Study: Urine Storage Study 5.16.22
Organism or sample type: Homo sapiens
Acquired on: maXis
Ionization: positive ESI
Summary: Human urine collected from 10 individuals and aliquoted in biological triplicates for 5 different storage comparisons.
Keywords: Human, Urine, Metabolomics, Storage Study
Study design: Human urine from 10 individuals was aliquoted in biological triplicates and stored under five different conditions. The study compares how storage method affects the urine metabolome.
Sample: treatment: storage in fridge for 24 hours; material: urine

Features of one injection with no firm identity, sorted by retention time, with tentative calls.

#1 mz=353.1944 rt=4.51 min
67.0552 | 0.02
79.0547 | 0.04
81.0704 | 0.03
85.0295 | 0.06 C4H5O2+
85.1022 | 0.03
93.0701 | 0.06 C7H9+
107.0862 | 0.08 C8H11+
121.0658 | 0.03
123.1193 | 0.02
129.0747 | 0.02
131.0859 | 0.02
135.1183 | 0.11 C10H15+
144.1031 | 0.07
153.1279 | 1.00 C10H17O+
157.1015 | 0.02
180.1025 | 0.05
261.1508 | 0.04
351.2128 | 0.03
353.1955 | 0.12 C17H30NaO6+ (precursor)
Call: Tentative composition C17H30NaO6+. This spectrum alone may not be enough to confirm it. Estimated probability 0.61.

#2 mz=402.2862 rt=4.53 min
81.0703 | 0.15 C6H9+
85.0289 | 0.05 C4H5O2+
93.0708 | 0.10 C7H9+
95.0862 | 0.22 C7H11+
107.0861 | 0.08 C8H11+
109.1011 | 0.05 C8H13+
121.1029 | 0.14
122.1049 | 0.06
123.1185 | 0.08
135.1169 | 0.06 C10H15+
137.1326 | 0.29 C10H17+
144.1026 | 0.11 C7H14NO2+
145.1037 | 0.06
155.1438 | 0.32 C10H19O+
163.1486 | 0.26 C12H19+
164.1508 | 0.06
181.1594 | 0.25 C12H21O+
182.1636 | 0.06
199.1707 | 0.17 C12H23O2+
241.1812 | 0.06 C14H25O3+
325.2027 | 0.06 C18H29O5+ (loss of C3H11NO)
402.2862 | 1.00 C21H40NO6+ (precursor)
Call: Likely formula C21H39NO6 ([M+H]+, ion C21H40NO6+). Estimated probability 0.88.

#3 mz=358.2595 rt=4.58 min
79.0555 | 0.08 C6H7+
81.0703 | 0.65 C6H9+
83.0884 | 0.06
85.0289 | 0.17 C4H5O2+
93.0697 | 0.14 C7H9+
95.0861 | 1.00 C7H11+
96.0879 | 0.10
111.0440 | 0.08 C6H7O2+
114.0652 | 0.07
125.0976 | 0.06
133.1036 | 0.07
135.1168 | 0.12 C10H15+
137.1329 | 0.87 C10H17+
138.1359 | 0.14
144.1026 | 0.26 C7H14NO2+
145.0513 | 0.07
153.1272 | 0.58 C10H17O+
155.1440 | 0.49 C10H19O+
156.1479 | 0.08
165.0917 | 0.09 C10H13O2+
356.2473 | 0.18
358.2595 | 0.70 C19H36NO5+ (precursor)
Call: Likely formula C19H35NO5 ([M+H]+, ion C19H36NO5+). Estimated probability 0.74.

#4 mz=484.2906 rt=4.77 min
93.0691 | 0.05
133.1019 | 0.06 C10H13+
141.0181 | 0.19 C6H5O4+
145.1013 | 0.08 C11H13+
147.1180 | 0.07 C11H15+
149.1318 | 0.04
159.1169 | 0.08 C12H15+
161.1342 | 0.07
162.1158 | 0.04
173.1327 | 0.08 C13H17+
199.1519 | 0.07
201.1639 | 0.04 C15H21+
213.1640 | 0.05 C16H21+
215.1795 | 0.19 C16H23+
235.2104 | 0.06
255.2113 | 1.00 C19H27+
256.2146 | 0.22
273.2213 | 0.47 C19H29O+
274.2244 | 0.09
291.2333 | 0.07 C19H31O2+
309.2054 | 0.06
311.2210 | 0.09
Call: Likely Androsterone glucuronide, CC12CCC3C(CCC4CC(OC5OC(C(=O)O)C(O)C(O)C5O)CCC43C)C1CCC2=O or a close isomer (C25H38O8, [M+NH4]+). Likely class: Steroids and steroid derivatives. Estimated probability 0.73.
Possible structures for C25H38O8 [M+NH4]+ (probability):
  Androsterone glucuronide, CC12CCC3C(CCC4CC(OC5OC(C(=O)O)C(O)C(O)C5O)CCC43C)C1CCC2=O, p=0.73
  5alpha-dihydrotestosterone 17-O-(beta-glucuronate), CC12CCC(=O)CC1CCC1C2CCC2(C)C(OC3OC(C(=O)O)C(O)C(O)C3O)CCC12, p=0.05
  other, p=0.22

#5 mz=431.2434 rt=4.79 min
85.0284 | 0.05 C4H5O2+
93.0711 | 0.06 C7H9+
95.0871 | 0.06
105.0694 | 0.08 C8H9+
109.1017 | 0.07 C8H13+
121.1021 | 0.10 C9H13+
131.0842 | 0.05
133.1015 | 0.15 C10H13+
135.1169 | 0.08 C10H15+
145.1018 | 0.51 C11H13+
147.1175 | 0.28 C11H15+
159.1187 | 0.24
161.1331 | 0.41 C12H17+
162.1359 | 0.05
173.1325 | 0.13 C13H17+
177.1628 | 0.06
189.1647 | 0.05 C14H21+
255.2121 | 1.00 C19H27+
256.2152 | 0.21
428.3014 | 0.10
429.2997 | 0.05
431.2421 | 0.10 C25H35O6+ (precursor)
Call: Likely Androsterone glucuronide, CC12CCC3C(CCC4CC(OC5OC(C(=O)O)C(O)C(O)C5O)CCC43C)C1CCC2=O or a close isomer (C25H38O8, [M+H-2H2O]+). Likely class: Steroids and steroid derivatives. Estimated probability 0.81.
Possible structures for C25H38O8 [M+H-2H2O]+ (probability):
  Androsterone glucuronide, CC12CCC3C(CCC4CC(OC5OC(C(=O)O)C(O)C(O)C5O)CCC43C)C1CCC2=O, p=0.81
  5alpha-dihydrotestosterone 17-O-(beta-glucuronate), CC12CCC(=O)CC1CCC1C2CCC2(C)C(OC3OC(C(=O)O)C(O)C(O)C3O)CCC12, p=0.06
  other, p=0.13

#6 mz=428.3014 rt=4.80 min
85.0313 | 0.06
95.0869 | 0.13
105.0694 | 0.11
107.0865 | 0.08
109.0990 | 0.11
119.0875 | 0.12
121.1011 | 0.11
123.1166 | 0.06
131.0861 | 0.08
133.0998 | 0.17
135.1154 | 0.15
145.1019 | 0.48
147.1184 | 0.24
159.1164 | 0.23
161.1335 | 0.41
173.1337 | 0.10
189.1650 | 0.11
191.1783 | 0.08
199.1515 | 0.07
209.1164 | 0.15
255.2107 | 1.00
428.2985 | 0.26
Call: Fragments with one fitting formula: 173.1337 C13H17+, 161.1335 C12H17+, 145.1019 C11H13+, 131.0861 C10H11+, 123.1166 C9H15+, 121.1011 C9H13+, 107.0865 C8H11+, 105.0694 C8H9+.

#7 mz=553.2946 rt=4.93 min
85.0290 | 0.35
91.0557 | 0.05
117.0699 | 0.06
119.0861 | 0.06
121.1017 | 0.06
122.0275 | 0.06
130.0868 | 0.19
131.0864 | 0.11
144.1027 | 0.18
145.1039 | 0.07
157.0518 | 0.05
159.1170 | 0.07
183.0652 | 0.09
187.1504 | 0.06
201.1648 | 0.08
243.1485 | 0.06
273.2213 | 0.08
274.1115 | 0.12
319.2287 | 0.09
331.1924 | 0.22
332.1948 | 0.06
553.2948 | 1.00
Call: Fragments with one fitting formula: 159.1170 C12H15+, 144.1027 C7H14NO2+, 131.0864 C10H11+, 130.0868 C6H12NO2+, 121.1017 C9H13+, 119.0861 C9H11+, 117.0699 C9H9+, 85.0290 C4H5O2+.

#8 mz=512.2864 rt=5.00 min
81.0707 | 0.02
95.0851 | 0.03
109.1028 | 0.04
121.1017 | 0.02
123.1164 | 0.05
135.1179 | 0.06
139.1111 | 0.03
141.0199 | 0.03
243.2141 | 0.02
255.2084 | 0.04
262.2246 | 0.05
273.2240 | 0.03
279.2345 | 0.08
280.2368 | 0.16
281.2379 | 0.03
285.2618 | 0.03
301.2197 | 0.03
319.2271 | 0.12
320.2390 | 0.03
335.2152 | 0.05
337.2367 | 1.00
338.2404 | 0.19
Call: Tentative composition C26H42NO9+. A better scan would help confirm this.

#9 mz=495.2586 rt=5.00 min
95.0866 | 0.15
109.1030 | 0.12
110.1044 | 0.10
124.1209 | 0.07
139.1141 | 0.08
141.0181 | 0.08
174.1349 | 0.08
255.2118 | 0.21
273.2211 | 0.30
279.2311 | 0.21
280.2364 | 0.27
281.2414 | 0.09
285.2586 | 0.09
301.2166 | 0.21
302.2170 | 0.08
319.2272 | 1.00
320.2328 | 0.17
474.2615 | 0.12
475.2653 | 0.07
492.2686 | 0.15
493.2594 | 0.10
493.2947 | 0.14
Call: Neutral losses: C6H8O6 to 319.2272. Fragments with one fitting formula: 174.1349 C6H16N5O+, 95.0866 C7H11+.

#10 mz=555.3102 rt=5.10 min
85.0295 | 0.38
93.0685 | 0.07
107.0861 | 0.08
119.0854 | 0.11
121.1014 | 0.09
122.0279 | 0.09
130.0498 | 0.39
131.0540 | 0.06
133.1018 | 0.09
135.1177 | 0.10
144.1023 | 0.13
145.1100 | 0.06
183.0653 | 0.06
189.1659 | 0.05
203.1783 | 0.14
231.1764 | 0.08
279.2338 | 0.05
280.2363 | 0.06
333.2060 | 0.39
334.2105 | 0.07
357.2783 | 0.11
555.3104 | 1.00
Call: Fragments with one fitting formula: 144.1023 C7H14NO2+, 135.1177 C10H15+, 133.1018 C10H13+, 130.0498 C5H8NO3+, 121.1014 C9H13+, 119.0854 C9H11+, 107.0861 C8H11+, 85.0295 C4H5O2+.

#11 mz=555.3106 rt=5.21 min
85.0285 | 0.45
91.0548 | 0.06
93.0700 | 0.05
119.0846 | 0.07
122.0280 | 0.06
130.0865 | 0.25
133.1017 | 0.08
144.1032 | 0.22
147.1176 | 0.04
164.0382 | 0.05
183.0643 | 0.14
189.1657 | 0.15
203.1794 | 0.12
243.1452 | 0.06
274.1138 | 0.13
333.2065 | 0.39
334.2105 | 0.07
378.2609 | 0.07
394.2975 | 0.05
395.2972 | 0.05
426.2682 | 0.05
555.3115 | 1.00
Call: Neutral losses: C5H7NO3 to 426.2682. Fragments with one fitting formula: 147.1176 C11H15+, 133.1017 C10H13+, 93.0700 C7H9+, 91.0548 C7H7+, 85.0285 C4H5O2+.

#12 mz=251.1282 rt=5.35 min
121.0295 | 0.04 C7H5O2+
135.0445 | 0.31 C8H7O2+
139.0396 | 0.31 C7H7O3+
140.0424 | 0.04
153.0558 | 0.55 C8H9O3+ (loss of C6H10O)
154.0594 | 0.05
209.1178 | 1.00 C12H17O3+ (loss of C2H2O)
210.1211 | 0.10
Call: Likely formula C14H18O4 ([M+H]+, ion C14H19O4+). Estimated probability 0.79.

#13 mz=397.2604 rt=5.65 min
74.0979 | 0.02
106.0657 | 1.00 C7H8N+
107.0678 | 0.08
132.0449 | 0.58 C8H6NO+
133.0490 | 0.05
199.1252 | 0.05
205.1358 | 0.03
225.1032 | 0.15 C14H13N2O+
298.1924 | 0.28 C18H24N3O+ (loss of C5H9NO)
299.1927 | 0.05
324.1712 | 0.41 C19H22N3O2+ (loss of C4H11N)
325.1771 | 0.07
Call: [M+H]+ of C23H32N4O2; best candidate, uncertain: CCCCNC(=O)Nc1ccc(Cc2ccc(NC(=O)NCCCC)cc2)cc1. Likely class: Benzene and substituted derivatives. Estimated probability 0.52.
Possible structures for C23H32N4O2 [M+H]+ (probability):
  CCCCNC(=O)Nc1ccc(Cc2ccc(NC(=O)NCCCC)cc2)cc1, p=0.52
  CC(C)CNC(=O)Nc1ccc(Cc2ccc(NC(=O)NCC(C)C)cc2)cc1, p=0.13
  other, p=0.35

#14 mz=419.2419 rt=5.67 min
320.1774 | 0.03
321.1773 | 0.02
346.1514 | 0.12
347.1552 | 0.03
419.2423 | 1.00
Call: Ion formula C23H32N4NaO2+; adduct and structure open. This ion alone may not settle the call.

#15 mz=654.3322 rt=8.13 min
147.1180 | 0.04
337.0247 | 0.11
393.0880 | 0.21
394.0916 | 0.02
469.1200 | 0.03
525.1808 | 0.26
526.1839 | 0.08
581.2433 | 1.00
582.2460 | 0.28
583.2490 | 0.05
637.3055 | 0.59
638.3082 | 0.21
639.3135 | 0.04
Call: Neutral losses: NH3 to 637.3055. Formula candidates: C31H53NNaO10S+ (score 0.09, explains 80%).
